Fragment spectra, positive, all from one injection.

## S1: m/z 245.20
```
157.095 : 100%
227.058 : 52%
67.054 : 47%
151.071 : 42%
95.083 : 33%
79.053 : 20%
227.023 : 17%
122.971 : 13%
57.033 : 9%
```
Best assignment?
Likely inorganic or metal-containing ion. A better scan would help confirm this. Confidence 0.78. Eluted at 8.6 min.

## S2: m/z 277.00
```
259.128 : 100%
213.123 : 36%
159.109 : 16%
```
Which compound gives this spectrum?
Likely inorganic or metal-containing ion. A better scan would help confirm this. Confidence 0.78. Eluted at 8.6 min.

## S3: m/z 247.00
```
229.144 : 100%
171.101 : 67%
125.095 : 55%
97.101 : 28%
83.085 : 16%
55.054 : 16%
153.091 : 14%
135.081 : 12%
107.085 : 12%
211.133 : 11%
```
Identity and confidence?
Likely inorganic or metal-containing ion. A better scan would help confirm this. Confidence 0.78. Eluted at 8.6 min.

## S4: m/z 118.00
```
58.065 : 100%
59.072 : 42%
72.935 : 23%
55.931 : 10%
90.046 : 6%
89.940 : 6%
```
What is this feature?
Likely inorganic or metal-containing ion. A better scan would help confirm this. Confidence 0.78. Eluted at 8.6 min.

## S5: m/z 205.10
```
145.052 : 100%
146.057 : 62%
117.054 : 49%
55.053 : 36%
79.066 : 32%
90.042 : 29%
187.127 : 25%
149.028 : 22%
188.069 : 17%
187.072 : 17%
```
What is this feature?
Likely inorganic or metal-containing ion. A better scan would help confirm this. Confidence 0.78. Eluted at 8.6 min.

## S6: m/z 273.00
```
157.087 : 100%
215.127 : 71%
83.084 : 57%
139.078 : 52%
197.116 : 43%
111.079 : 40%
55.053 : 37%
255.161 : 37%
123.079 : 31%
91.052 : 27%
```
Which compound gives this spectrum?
Likely inorganic or metal-containing ion. A better scan would help confirm this. Confidence 0.78. Eluted at 8.6 min.

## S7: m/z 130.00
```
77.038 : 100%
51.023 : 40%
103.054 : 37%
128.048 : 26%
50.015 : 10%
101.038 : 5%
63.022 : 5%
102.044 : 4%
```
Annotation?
Likely inorganic or metal-containing ion. A better scan would help confirm this. Confidence 0.77. Eluted at 8.6 min.

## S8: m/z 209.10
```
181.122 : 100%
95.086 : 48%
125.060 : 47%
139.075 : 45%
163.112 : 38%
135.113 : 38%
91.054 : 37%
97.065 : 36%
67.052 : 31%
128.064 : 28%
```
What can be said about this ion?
Likely inorganic or metal-containing ion. A better scan would help confirm this. Confidence 0.78. Eluted at 8.6 min.

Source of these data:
Sample origin: Mus musculus
Instrument: ABI Sciex 5600 TripleTOF
Treatment: none (chow diet)
Genotype: wild type
Material: serum
This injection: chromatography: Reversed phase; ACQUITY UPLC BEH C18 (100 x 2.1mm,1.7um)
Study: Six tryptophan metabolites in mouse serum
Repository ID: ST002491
